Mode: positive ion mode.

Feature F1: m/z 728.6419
83.0856  8 (C6H11+) | 85.1013  9 (C6H13+) | 89.0599  9 | 95.0857  15 (C7H11+) | 97.1014  23 (C7H13+) | 109.1014  9 (C8H13+) | 125.0963  26 (C8H13O+) | 171.1021  11 (C9H15O3+) | 189.1126  21 (C9H17O4+) | 227.1283  80 (C12H19O4+) | 455.3383  100 | 483.3698  43 | 523.4733  60 (C33H63O4+) | 693.5681  72
Best ion formula, uncertain: C43H86NO7+. The spectrum may be mixed. tR 8.5 min. CE 35.

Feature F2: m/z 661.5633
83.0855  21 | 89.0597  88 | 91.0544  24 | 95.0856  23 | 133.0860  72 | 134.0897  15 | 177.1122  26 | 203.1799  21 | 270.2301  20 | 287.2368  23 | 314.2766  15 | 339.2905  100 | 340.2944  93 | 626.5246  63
Best ion formula, uncertain: C41H74NO5+. The spectrum may be mixed. tR 8.4 min. CE 35.

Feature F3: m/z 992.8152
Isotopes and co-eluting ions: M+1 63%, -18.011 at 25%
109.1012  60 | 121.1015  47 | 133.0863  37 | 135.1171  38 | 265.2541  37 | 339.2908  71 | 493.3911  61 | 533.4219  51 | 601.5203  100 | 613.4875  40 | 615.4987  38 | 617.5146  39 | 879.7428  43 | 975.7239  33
By mass alone: 135.1171 C10H15+, 121.1015 C9H13+, 109.1012 C8H13+. No confident formula. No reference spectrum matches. tR 8.4 min. CE 35.

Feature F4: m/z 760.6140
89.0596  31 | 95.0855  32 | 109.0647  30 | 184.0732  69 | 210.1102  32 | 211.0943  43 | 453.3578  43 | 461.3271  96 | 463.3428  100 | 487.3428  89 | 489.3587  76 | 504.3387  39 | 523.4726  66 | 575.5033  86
By mass alone: 109.0647 C7H9O+, 95.0855 C7H11+, 89.0596 C4H9O2+. Possible markers: 89.0596 (polyethylene glycol unit). No confident formula. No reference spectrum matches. The spectrum may be mixed. tR 8.5 min. CE 35.

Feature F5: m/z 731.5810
83.0859  3 (C6H11+) | 87.0445  8 (C4H7O2+) | 89.0602  36 | 133.0867  21 | 136.8336  3 | 155.0995  3 | 164.9212  3 | 177.1130  9 | 184.0743  9 | 283.1763  3 (C12H27O7+) | 449.3293  3 | 472.2618  3 | 477.3598  3 (C29H49O5+) | 731.5824  100 (C43H80NaO7+ precursor)
Best ion formula, uncertain: C43H80NaO7+. This ion alone may not settle the call. The spectrum may be mixed. tR 8.4 min. CE 35.

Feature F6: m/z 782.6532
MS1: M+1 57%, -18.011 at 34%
95.0856  18 (C7H11+) | 121.1013  16 (C9H13+) | 313.2744  38 (C19H37O3+) | 339.2908  47 (C21H39O3+) | 483.3328  19 (C27H47O7+) | 483.3683  30 (C28H51O6+) | 509.3486  28 | 509.3852  47 (C30H53O6+) | 511.3977  27 (C30H55O6+) | 549.4894  37 (C35H65O4+) | 575.5035  20 (C37H67O4+) | 577.5198  100 (C37H69O4+) | 603.5334  13 (C39H71O4+) | 747.6123  42 (C46H83O7+ loss of H2O + NH3)
Best ion formula, uncertain: C46H88NO8+. tR 8.4 min. CE 35.

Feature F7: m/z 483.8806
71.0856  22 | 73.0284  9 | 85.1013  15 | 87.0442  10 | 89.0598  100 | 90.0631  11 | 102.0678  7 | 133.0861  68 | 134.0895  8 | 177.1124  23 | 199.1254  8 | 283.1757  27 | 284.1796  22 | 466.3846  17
By mass alone: 89.0598 C4H9O2+, 87.0442 C4H7O2+, 85.1013 C6H13+, 73.0284 C3H5O2+, 71.0856 C5H11+. Possible markers: 89.0598 (polyethylene glycol unit). No confident formula. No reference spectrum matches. The spectrum may be mixed. tR 8.5 min. CE 35.

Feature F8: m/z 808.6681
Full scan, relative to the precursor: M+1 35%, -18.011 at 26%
97.1013  6 (C7H13+) | 107.0857  11 (C8H11+) | 125.0963  11 (C8H13O+) | 135.0807  8 (C9H11O+) | 142.1229  7 (C8H16NO+) | 152.1073  7 (C9H14NO+) | 153.0914  9 (C9H13O2+) | 170.1179  100 (C9H16NO2+) | 339.2904  6 (C21H39O3+) | 482.3855  69 (C28H52NO5+) | 508.4008  60 (C30H54NO5+) | 577.5200  43 (C37H69O4+) | 604.5394  6 | 764.6401  5 (C46H86NO7+ loss of C2H4O)
Best ion formula, uncertain: C48H90NO8+. tR 8.5 min. CE 35.

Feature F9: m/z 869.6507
95.0854  8 (C7H11+) | 109.1013  4 (C8H13+) | 135.1169  5 (C10H15+) | 267.1207  8 (C12H20NaO5+) | 277.2167  7 (C18H29O2+) | 339.2909  5 (C21H39O3+) | 524.4763  6 | 578.5231  5 | 587.3920  6 (C33H56NaO7+) | 587.4688  8 (C37H63O5+) | 589.4828  14 | 604.5374  5 | 613.4836  13 (C39H65O5+) | 869.6479  100 (C51H90NaO9+ precursor)
C51H90NaO9+; most likely C51H90O9 as [M+Na]+. No structure assigned. Class: Glycerolipids. The spectrum may be mixed. tR 8.5 min. CE 35.

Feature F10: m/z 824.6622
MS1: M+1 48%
93.0699  8 (C7H9+) | 95.0855  13 (C7H11+) | 109.1012  8 (C8H13+) | 121.1013  20 (C9H13+) | 131.0857  9 (C10H11+) | 149.0963  9 (C10H13O+) | 167.1069  11 (C10H15O2+) | 313.2745  14 (C19H37O3+) | 339.2906  17 (C21H39O3+) | 507.3690  9 (C30H51O6+) | 525.3802  98 (C30H53O7+) | 551.3959  80 (C32H55O7+) | 577.5208  100 (C37H69O4+) | 603.5359  11 (C39H71O4+)
Best ion formula, uncertain: C48H90NO9+. tR 8.4 min. CE 35.

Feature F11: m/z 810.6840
95.0856  14 (C7H11+) | 109.1013  11 (C8H13+) | 121.1015  10 (C9H13+) | 135.0806  11 (C9H11O+) | 153.0913  15 (C9H13O2+) | 163.0758  8 (C10H11O2+) | 339.2907  17 (C21H39O3+) | 493.3539  16 | 511.3642  62 (C29H51O7+) | 519.3695  13 | 537.3802  100 | 575.5039  9 (C37H67O4+) | 577.5204  46 (C37H69O4+) | 603.5366  38 (C39H71O4+)
Best ion formula, uncertain: C48H92NO8+. Class: Glycerolipids. The spectrum may be mixed. tR 8.4 min. CE 35.

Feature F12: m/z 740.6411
83.0856  18 (C6H11+) | 95.0856  12 (C7H11+) | 111.0807  10 (C7H11O+) | 157.0862  16 (C8H13O3+) | 175.0969  23 (C8H15O4+) | 213.1126  100 (C11H17O4+) | 441.3224  21 (C25H45O6+) | 449.3277  31 | 467.3381  92 | 469.3538  39 (C27H49O6+) | 477.3583  9 | 495.3696  24 | 549.4886  59 (C35H65O4+) | 705.5679  67
The ion is C44H86NO7+. Class: Glycerolipids. A better scan would help confirm this. The spectrum may be mixed. tR 8.4 min. CE 35.

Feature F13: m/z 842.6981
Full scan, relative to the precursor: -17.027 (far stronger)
89.0596  26 | 95.0857  32 (C7H11+) | 109.1013  38 (C8H13+) | 121.1013  23 (C9H13+) | 133.0861  43 | 177.1125  25 | 313.2743  62 (C19H37O3+) | 339.2904  93 (C21H39O3+) | 481.3537  29 | 509.3846  31 | 523.4736  30 (C33H63O4+) | 551.4991  27 | 577.5200  100 (C37H69O4+) | 579.5296  22
Best ion formula, uncertain: C49H97NO7P+. A better scan would help confirm this. tR 8.5 min. CE 35.

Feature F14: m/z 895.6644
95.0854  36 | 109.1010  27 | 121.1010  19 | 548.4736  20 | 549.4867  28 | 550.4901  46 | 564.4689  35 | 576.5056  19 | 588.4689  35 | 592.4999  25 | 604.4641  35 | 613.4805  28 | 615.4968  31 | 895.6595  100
By mass alone: 121.1010 C9H13+, 109.1010 C8H13+, 95.0854 C7H11+. No confident formula. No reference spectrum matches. tR 8.5 min. CE 35.

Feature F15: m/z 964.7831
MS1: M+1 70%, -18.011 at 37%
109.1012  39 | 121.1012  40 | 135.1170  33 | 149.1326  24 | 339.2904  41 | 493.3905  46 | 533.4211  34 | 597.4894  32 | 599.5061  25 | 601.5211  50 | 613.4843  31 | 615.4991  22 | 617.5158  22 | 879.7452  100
By mass alone: 149.1326 C11H17+, 135.1170 C10H15+, 121.1012 C9H13+, 109.1012 C8H13+. No confident formula. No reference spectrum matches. tR 8.4 min. CE 35.

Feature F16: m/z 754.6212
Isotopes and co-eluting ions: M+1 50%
95.0857  9 (C7H11+) | 97.1013  20 (C7H13+) | 107.0857  8 (C8H11+) | 125.0963  21 (C8H13O+) | 189.1125  25 (C9H17O4+) | 227.1283  100 (C12H19O4+) | 455.3381  23 (C26H47O6+) | 463.3434  31 | 481.3538  94 (C28H49O6+) | 483.3695  41 (C28H51O6+) | 491.3746  11 | 509.3846  27 (C30H53O6+) | 549.4888  62 (C35H65O4+) | 719.5833  72 (C44H79O7+ loss of H2O + NH3)
Best ion formula, uncertain: C44H84NO8+. tR 8.5 min. CE 35.

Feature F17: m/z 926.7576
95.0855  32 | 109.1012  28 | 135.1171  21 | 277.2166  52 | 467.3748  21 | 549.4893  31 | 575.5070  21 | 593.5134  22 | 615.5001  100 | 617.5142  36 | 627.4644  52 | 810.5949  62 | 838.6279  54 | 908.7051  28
By mass alone: 135.1171 C10H15+, 109.1012 C8H13+, 95.0855 C7H11+. No confident formula. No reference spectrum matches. The spectrum may be mixed. tR 8.5 min. CE 35.

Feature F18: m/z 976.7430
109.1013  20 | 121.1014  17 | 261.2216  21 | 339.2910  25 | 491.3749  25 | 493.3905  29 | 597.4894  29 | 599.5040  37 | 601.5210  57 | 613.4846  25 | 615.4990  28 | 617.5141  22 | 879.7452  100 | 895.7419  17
By mass alone: 121.1014 C9H13+, 109.1013 C8H13+. No confident formula. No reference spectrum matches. The spectrum may be mixed. tR 8.4 min. CE 35.

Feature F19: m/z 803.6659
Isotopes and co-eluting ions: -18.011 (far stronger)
125.0000  5 (C2H6O4P+) | 184.0738  100 (C5H15NO4P+) | 504.3809  2 | 759.6099  2
Best ion formula, uncertain: C45H92N2O7P+. tR 8.4 min. CE 35.

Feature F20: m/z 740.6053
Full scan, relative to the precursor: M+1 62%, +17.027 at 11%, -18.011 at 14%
83.0857  20 (C6H11+) | 95.0857  12 (C7H11+) | 111.0806  11 (C7H11O+) | 157.0863  15 (C8H13O3+) | 175.0969  25 (C8H15O4+) | 213.1126  100 (C11H17O4+) | 441.3226  23 (C25H45O6+) | 449.3277  25 | 467.3380  86 (C27H47O6+) | 469.3536  39 (C27H49O6+) | 477.3591  8 | 495.3695  27 (C29H51O6+) | 549.4888  62 (C35H65O4+) | 705.5676  76 (C43H77O7+ loss of H2O + NH3)
Best ion formula, uncertain: C43H82NO8+. tR 8.4 min. CE 35.

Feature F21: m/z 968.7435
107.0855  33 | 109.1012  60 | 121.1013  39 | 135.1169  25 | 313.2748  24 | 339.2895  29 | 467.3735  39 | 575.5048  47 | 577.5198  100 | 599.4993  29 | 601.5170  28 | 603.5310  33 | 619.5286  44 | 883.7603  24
By mass alone: 135.1169 C10H15+, 121.1013 C9H13+, 109.1012 C8H13+, 107.0855 C8H11+. No confident formula. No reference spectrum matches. The spectrum may be mixed. tR 8.5 min. CE 35.

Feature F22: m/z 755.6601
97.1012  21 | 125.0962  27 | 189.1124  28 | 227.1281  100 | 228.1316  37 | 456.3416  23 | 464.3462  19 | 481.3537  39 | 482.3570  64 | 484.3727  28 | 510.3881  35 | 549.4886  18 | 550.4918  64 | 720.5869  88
By mass alone: 125.0962 C8H13O+, 97.1012 C7H13+. No confident formula. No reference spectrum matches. The spectrum may be mixed. tR 8.5 min. CE 35.

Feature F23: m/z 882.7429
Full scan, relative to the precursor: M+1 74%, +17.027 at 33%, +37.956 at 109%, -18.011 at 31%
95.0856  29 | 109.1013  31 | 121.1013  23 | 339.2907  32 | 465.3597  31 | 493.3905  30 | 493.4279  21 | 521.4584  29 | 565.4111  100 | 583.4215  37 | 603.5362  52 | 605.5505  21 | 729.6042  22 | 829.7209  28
By mass alone: 121.1013 C9H13+, 109.1013 C8H13+, 95.0856 C7H11+. No confident formula. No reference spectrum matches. tR 8.4 min. CE 35.

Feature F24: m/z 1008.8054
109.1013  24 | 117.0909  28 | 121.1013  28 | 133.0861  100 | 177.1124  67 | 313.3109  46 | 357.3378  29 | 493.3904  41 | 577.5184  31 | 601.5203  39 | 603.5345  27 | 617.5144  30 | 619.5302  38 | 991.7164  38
By mass alone: 121.1013 C9H13+, 117.0909 C6H13O2+, 109.1013 C8H13+. No confident formula. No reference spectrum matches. The spectrum may be mixed. tR 8.5 min. CE 35.

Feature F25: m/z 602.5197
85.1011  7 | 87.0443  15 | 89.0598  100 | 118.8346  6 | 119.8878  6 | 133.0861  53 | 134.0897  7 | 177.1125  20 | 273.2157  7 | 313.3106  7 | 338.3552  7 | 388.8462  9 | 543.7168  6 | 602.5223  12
By mass alone: 89.0598 C4H9O2+, 87.0443 C4H7O2+, 85.1011 C6H13+. Possible markers: 89.0598 (polyethylene glycol unit). No confident formula. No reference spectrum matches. tR 8.5 min. CE 35.

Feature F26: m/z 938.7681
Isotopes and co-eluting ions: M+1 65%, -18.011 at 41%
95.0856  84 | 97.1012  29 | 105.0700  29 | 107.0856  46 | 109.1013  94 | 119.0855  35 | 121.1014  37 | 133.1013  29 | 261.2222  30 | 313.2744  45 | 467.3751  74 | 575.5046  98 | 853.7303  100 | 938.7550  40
By mass alone: 121.1014 C9H13+, 119.0855 C9H11+, 109.1013 C8H13+, 107.0856 C8H11+, 105.0700 C8H9+, 97.1012 C7H13+, 95.0856 C7H11+. No confident formula. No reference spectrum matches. tR 8.4 min. CE 35.

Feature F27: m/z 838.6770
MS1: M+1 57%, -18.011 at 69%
95.0856  55 (C7H11+) | 109.1013  43 (C8H13+) | 121.1013  49 (C9H13+) | 339.2906  38 (C21H39O3+) | 481.3535  42 (C28H49O6+) | 507.3691  49 (C30H51O6+) | 540.3994  51 | 541.4011  45 | 549.4902  79 (C35H65O4+) | 566.4149  57 | 567.4186  50 | 577.5199  100 (C37H69O4+) | 578.5236  54 | 579.5274  68
Best ion formula, uncertain: C49H92NO9+. tR 8.4 min. CE 35.

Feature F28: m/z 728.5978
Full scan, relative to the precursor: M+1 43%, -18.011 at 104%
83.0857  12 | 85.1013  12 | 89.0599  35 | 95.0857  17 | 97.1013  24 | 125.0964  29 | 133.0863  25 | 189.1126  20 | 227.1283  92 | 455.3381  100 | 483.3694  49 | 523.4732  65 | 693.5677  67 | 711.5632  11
By mass alone: 125.0964 C8H13O+, 97.1013 C7H13+, 95.0857 C7H11+, 89.0599 C4H9O2+, 85.1013 C6H13+, 83.0857 C6H11+. Possible markers: 89.0599 (polyethylene glycol unit). No confident formula. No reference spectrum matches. tR 8.4 min. CE 35.

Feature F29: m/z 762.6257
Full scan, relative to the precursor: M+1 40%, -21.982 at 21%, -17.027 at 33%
97.1014  10 (C7H13+) | 107.0857  16 (C8H11+) | 125.0964  18 (C8H13O+) | 135.0808  12 (C9H11O+) | 152.1073  11 (C9H14NO+) | 153.0915  11 (C9H13O2+) | 170.1180  100 (C9H16NO2+) | 339.2907  12 (C21H39O3+) | 465.3593  18 (C28H49O5+) | 482.3859  49 (C28H52NO5+) | 493.3894  11 (C30H53O5+) | 508.4014  59 (C30H54NO5+) | 575.5035  14 (C37H67O4+) | 577.5208  42 (C37H69O4+)
Best ion formula, uncertain: C46H84NO7+. tR 8.5 min. CE 35.

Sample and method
Organism: Homo sapiens
Instrument: Obitrap ID-X Tribrid
Sample: decomposition stage: Fresh; time: 2-10 days (fresh, pre-placement); clinical group: deceased body donor; material: tibial bone; method: reversed-phase C18, positive ESI, lipidomics
Dataset: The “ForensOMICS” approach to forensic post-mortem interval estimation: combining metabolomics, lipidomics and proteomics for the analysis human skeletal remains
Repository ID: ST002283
